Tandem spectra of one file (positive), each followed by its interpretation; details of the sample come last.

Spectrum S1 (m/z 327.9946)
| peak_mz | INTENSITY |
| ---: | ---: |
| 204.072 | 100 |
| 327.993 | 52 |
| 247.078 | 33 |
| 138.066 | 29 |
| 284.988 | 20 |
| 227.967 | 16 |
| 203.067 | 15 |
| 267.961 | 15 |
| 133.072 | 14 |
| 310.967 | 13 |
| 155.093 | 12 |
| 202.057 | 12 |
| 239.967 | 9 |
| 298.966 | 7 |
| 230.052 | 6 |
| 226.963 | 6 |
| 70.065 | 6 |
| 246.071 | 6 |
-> Mass differences fit NH3 to 310.967, HNCO to 284.988. Low-mass fragments fit 70.065 C4H8N+. Formula: undetermined. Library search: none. Elutes at 161 s.

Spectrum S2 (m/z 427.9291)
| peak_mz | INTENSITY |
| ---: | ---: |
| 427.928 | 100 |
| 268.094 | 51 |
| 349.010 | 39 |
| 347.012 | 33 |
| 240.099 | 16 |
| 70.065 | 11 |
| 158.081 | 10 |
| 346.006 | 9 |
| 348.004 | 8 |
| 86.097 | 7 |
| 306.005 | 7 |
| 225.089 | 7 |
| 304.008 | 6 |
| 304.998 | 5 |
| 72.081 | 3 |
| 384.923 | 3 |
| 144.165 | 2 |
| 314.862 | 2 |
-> Low-mass fragments fit 158.081 C7H12NO3+, 86.097 C5H12N+, 70.065 C4H8N+. Formula: undetermined. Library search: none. Elutes at 162 s.

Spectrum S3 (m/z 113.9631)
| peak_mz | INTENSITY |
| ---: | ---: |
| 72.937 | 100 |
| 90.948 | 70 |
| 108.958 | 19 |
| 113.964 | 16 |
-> Reads as iron adduct ion (FeC2H4NO+). Confidence 0.97. Elutes at 163 s.

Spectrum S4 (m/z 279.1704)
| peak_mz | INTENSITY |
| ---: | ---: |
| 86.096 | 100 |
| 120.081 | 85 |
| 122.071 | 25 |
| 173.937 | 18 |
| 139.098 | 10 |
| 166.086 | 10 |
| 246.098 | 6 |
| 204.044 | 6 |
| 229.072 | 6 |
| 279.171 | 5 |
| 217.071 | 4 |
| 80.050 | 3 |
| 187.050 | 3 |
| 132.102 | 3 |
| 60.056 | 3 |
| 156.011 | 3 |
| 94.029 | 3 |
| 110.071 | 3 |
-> Likely H-Leu-Phe-OH, CC(C)CC(N)C(=O)NC(Cc1ccccc1)C(=O)O or a close isomer (C15H22N2O3, [M+H]+). Class: Carboxylic acids and derivatives. Confidence 0.71. Elutes at 163 s.
Peaks:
  86.096 = C5H12N+
  120.081 = C8H10N+
  166.086 = C9H12NO2+
  279.171 = precursor
Possible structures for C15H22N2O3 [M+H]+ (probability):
  39% H-Leu-Phe-OH, CC(C)CC(N)C(=O)NC(Cc1ccccc1)C(=O)O
  6% H-Ile-Phe, CCC(C)C(N)C(=O)NC(Cc1ccccc1)C(=O)O
  55% other

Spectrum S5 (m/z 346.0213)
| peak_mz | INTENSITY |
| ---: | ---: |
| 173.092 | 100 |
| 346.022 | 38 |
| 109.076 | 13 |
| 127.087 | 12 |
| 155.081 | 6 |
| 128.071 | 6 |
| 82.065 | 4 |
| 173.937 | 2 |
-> Tentatively manzacidin A, CC1(COC(=O)c2cc(Br)c[nH]2)CC(C(=O)O)N=CN1 (C12H14BrN3O4, [M+H]+). What was isolated is the M+2 isotope of that ion. Confidence 0.51. Elutes at 164 s.

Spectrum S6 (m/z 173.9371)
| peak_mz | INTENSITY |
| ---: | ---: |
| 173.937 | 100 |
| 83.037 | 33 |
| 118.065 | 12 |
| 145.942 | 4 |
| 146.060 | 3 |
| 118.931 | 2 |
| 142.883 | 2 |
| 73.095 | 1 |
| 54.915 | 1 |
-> Mass differences fit CO to 145.942. Formula: undetermined. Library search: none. Elutes at 166 s.

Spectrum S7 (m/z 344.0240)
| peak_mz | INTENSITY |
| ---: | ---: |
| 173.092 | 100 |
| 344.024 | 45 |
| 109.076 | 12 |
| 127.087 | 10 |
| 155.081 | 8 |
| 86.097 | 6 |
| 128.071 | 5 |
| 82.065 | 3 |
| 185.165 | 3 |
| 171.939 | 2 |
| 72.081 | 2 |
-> Tentatively manzacidin A, CC1(COC(=O)c2cc(Br)c[nH]2)CC(C(=O)O)N=CN1 (C12H14BrN3O4, [M+H]+). Confidence 0.67. Elutes at 167 s.
Peaks:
  86.097 = C5H12N+
  109.076 = C6H9N2+
  127.087 = C6H11N2O+
  128.071 = C6H10NO2+
  155.081 = C7H11N2O2+
  173.092 = C7H13N2O3+
  344.024 = precursor
Possible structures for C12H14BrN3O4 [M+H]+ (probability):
  67% manzacidin A, CC1(COC(=O)c2cc(Br)c[nH]2)CC(C(=O)O)N=CN1
  4% CC1(COC(=O)c2ccc(Br)[nH]2)CC(C(=O)O)N=CN1
  29% other

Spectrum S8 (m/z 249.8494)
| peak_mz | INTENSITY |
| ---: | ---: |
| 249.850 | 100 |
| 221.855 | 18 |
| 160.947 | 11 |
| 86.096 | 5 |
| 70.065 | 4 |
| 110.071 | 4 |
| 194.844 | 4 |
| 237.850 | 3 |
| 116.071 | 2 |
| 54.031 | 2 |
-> Mass differences fit CO to 221.855. Formula: undetermined. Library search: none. Elutes at 168 s.

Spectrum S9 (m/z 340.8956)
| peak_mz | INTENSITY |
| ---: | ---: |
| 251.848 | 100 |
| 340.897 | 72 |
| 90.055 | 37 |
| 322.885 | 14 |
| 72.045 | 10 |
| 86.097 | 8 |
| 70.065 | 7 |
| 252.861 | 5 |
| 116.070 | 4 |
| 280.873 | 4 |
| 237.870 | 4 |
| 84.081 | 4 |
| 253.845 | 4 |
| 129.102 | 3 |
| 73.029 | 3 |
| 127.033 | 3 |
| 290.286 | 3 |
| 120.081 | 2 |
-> Mass differences fit H2O to 322.885. Low-mass fragments fit 90.055 C3H8NO2+, 86.097 C5H12N+, 72.045 C3H6NO+, 70.065 C4H8N+. Formula: undetermined. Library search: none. Elutes at 168 s.

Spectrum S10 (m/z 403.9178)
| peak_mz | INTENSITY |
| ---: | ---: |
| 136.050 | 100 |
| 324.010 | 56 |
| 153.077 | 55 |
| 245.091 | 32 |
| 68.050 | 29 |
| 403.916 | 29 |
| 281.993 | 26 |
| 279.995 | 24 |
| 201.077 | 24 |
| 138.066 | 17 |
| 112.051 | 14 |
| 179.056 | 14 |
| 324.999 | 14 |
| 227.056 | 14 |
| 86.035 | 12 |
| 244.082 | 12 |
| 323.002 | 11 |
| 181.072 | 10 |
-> Low-mass fragments fit 153.077 C6H9N4O+, 138.066 C6H8N3O+, 112.051 C4H6N3O+, 68.050 C4H6N+. Formula: undetermined. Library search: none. Elutes at 169 s.

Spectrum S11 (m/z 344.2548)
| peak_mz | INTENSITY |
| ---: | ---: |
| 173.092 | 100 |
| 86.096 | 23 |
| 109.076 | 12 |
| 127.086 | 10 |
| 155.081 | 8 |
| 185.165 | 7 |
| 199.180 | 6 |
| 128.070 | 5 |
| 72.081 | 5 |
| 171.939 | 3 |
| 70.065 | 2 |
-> Likely formula C17H33N3O4 ([M+H]+, ion C17H34N3O4+). This scan alone may not settle the call. Confidence 0.88. Elutes at 170 s.
Peaks:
  72.081 = C4H10N+
  86.096 = C5H12N+
  109.076 = C6H9N2+
  127.086 = C6H11N2O+
  128.070 = C6H10NO2+
  155.081 = C7H11N2O2+
  173.092 = C7H13N2O3+
  185.165 = C10H21N2O+
  199.180 = C11H23N2O+

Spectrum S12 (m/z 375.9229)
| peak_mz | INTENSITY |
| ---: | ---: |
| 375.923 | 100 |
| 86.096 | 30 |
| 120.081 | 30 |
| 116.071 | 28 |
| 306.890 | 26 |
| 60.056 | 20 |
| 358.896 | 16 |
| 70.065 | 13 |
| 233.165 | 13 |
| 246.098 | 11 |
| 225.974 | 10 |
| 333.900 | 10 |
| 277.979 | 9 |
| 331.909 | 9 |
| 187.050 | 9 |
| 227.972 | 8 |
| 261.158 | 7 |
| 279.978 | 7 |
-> Mass differences fit NH3 to 358.896. Low-mass fragments fit 120.081 C8H10N+, 116.071 C5H10NO2+, 86.096 C5H12N+, 70.065 C4H8N+. Formula: undetermined. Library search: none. Elutes at 171 s.

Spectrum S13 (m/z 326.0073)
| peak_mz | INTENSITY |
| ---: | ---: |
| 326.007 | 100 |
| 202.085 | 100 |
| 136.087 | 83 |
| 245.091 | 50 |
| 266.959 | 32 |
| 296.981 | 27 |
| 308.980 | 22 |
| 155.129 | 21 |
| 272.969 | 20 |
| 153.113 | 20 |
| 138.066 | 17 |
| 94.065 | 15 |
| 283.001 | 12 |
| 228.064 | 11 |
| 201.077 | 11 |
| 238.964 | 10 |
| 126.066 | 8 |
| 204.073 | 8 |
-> Mass differences fit NH3 to 308.980, HNCO to 283.001. Low-mass fragments fit 94.065 C6H8N+. Formula: undetermined. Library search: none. Elutes at 172 s.

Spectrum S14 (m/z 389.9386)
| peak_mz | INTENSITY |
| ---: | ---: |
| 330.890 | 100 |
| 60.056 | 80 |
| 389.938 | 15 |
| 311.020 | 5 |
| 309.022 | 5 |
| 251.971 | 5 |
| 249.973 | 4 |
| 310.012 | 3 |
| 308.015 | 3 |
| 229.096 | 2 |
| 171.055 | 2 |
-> Best ion formula, uncertain: C11H12Br2N5O+. What was isolated is the M+2 isotope of that ion. Elutes at 173 s.

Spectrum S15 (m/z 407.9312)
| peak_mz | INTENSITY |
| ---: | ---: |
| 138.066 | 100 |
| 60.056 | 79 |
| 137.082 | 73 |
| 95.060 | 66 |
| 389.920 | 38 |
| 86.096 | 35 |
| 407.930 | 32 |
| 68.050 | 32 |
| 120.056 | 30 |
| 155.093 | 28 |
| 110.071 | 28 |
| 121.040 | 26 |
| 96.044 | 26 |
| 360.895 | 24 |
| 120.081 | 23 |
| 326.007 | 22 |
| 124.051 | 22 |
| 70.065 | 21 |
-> Mass differences fit H2O to 389.920. Low-mass fragments fit 155.093 C6H11N4O+, 138.066 C6H8N3O+, 137.082 C6H9N4+, 124.051 C5H6N3O+, 120.081 C8H10N+, 120.056 C6H6N3+, 110.071 C5H8N3+, 96.044 C5H6NO+, 95.060 C5H7N2+, 86.096 C5H12N+, 70.065 C4H8N+, 68.050 C4H6N+. Formula: undetermined. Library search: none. Elutes at 173 s.

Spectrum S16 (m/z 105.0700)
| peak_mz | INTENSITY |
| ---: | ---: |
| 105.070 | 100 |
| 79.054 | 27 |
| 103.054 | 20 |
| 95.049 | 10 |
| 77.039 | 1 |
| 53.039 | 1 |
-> Ion formula C8H9+; adduct and structure open. Elutes at 174 s.

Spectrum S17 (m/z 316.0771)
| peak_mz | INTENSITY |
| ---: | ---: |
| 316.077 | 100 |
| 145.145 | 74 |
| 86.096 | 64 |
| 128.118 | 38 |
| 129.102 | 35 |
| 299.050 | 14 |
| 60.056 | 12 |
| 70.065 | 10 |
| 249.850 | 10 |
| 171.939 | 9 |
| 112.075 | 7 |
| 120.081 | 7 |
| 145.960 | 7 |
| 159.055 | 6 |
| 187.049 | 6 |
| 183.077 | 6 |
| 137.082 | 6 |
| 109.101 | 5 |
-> Mass differences fit NH3 to 299.050. Low-mass fragments fit 137.082 C6H9N4+, 120.081 C8H10N+, 112.075 C6H10NO+, 109.101 C8H13+, 86.096 C5H12N+, 70.065 C4H8N+. Formula: undetermined. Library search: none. Elutes at 177 s.

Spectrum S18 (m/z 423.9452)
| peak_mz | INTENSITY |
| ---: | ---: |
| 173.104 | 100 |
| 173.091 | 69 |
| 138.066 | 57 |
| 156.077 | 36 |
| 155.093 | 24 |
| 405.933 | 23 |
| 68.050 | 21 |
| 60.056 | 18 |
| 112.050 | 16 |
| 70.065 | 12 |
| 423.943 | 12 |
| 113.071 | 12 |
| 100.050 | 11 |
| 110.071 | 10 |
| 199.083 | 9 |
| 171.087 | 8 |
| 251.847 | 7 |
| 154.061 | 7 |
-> Mass differences fit H2O to 405.933. Low-mass fragments fit 173.104 C6H13N4O2+, 156.077 C6H10N3O2+, 155.093 C6H11N4O+, 154.061 C6H8N3O2+, 138.066 C6H8N3O+, 113.071 C5H9N2O+, 112.050 C4H6N3O+, 110.071 C5H8N3+, 100.050 C3H6N3O+, 70.065 C4H8N+, 68.050 C4H6N+. Formula: undetermined. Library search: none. Elutes at 177 s.

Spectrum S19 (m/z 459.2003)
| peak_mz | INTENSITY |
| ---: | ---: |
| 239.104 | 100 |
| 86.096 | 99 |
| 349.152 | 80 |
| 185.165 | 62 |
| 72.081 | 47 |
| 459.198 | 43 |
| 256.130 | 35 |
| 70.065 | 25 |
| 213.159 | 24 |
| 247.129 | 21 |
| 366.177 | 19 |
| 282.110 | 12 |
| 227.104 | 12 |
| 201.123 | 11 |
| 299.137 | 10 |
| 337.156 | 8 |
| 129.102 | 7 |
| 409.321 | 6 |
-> Likely formula C22H22N10O2 ([M+H]+, ion C22H23N10O2+). Confidence 0.71. Elutes at 178 s.
Peaks:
  70.065 = C4H8N+
  72.081 = C4H10N+
  86.096 = C5H12N+
  129.102 = C6H13N2O+
  227.104 = C11H11N6+
  239.104 = C12H11N6+
  247.129 = C9H13N9+•
  256.130 = C12H14N7+
  282.110 = C13H12N7O+
  299.137 = C13H15N8O+
  349.152 = C17H17N8O+
  366.177 = C17H20N9O+
  459.198 = precursor
Possible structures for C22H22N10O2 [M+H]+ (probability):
  39% Nc1nc2c3c(c4nc(N)[nH]c4c2[nH]1)C(CNC(=O)c1ccc[nH]1)C3CNC(=O)c1ccc[nH]1
  15% Nc1nc2c(=CCNC(=O)c3ccc[nH]3)c(=CCNC(=O)c3ccc[nH]3)c3nc(N)[nH]c3c2[nH]1
  46% other

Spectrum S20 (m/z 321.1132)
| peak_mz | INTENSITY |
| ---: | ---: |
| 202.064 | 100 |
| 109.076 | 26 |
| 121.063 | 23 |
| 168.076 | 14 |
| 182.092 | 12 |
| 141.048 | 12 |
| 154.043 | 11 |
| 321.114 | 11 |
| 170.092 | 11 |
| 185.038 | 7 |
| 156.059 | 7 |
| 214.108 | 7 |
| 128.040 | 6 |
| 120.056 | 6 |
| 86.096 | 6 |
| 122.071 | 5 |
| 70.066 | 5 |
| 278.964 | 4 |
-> Low-mass fragments fit 168.076 C7H10N3O2+, 122.071 C6H8N3+, 120.056 C6H6N3+, 109.076 C6H9N2+, 86.096 C5H12N+. Formula: undetermined. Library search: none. Elutes at 179 s.

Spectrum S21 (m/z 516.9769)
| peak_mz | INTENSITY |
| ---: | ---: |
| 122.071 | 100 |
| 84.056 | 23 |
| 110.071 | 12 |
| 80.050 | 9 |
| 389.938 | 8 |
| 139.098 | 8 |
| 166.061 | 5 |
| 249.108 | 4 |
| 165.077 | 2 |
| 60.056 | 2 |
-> Low-mass fragments fit 139.098 C6H11N4+, 122.071 C6H8N3+, 110.071 C5H8N3+, 84.056 C3H6N3+, 80.050 C5H6N+. Formula: undetermined. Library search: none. Elutes at 179 s.

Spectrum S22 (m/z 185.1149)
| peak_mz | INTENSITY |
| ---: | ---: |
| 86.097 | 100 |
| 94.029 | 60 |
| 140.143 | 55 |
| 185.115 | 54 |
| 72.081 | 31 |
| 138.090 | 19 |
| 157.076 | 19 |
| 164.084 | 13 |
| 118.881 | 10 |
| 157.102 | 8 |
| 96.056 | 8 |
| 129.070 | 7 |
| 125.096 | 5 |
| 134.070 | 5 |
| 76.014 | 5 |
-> Low-mass fragments fit 96.056 C4H6N3+. Formula: undetermined. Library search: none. Elutes at 181 s.

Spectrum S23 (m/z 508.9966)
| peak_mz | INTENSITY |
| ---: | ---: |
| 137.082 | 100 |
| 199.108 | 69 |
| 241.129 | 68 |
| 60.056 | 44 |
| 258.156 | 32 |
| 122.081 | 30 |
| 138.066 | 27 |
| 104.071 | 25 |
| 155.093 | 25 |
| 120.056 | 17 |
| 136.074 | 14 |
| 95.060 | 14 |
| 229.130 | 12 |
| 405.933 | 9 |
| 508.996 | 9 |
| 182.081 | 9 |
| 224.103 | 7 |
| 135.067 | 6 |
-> Low-mass fragments fit 155.093 C6H11N4O+, 138.066 C6H8N3O+, 137.082 C6H9N4+, 135.067 C6H7N4+, 122.081 C4H12NO3+, 120.056 C6H6N3+, 104.071 C4H10NO2+, 95.060 C5H7N2+. Formula: undetermined. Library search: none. Elutes at 181 s.

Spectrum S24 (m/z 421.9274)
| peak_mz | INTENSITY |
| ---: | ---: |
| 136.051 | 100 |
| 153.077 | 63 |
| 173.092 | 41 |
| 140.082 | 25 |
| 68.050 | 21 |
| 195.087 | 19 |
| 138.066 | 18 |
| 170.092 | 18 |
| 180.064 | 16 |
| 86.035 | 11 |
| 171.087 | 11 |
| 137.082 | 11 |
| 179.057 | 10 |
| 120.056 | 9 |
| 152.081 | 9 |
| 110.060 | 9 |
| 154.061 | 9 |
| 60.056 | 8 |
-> Low-mass fragments fit 173.092 C7H13N2O3+, 171.087 C6H11N4O2+, 170.092 C7H12N3O2+, 154.061 C6H8N3O2+, 153.077 C6H9N4O+, 152.081 C7H10N3O+, 140.082 C6H10N3O+, 138.066 C6H8N3O+, 137.082 C6H9N4+, 120.056 C6H6N3+, 110.060 C6H8NO+, 68.050 C4H6N+. Formula: undetermined. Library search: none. Elutes at 181 s.

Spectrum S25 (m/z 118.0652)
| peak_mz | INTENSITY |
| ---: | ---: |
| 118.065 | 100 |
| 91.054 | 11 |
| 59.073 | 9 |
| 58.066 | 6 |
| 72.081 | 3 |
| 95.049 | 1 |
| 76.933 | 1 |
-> Ion formula C8H8N+; adduct and structure open. This scan alone may not settle the call. Elutes at 182 s.

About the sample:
Source given for the study: environmental samples
Instrument: Q Exactive
Study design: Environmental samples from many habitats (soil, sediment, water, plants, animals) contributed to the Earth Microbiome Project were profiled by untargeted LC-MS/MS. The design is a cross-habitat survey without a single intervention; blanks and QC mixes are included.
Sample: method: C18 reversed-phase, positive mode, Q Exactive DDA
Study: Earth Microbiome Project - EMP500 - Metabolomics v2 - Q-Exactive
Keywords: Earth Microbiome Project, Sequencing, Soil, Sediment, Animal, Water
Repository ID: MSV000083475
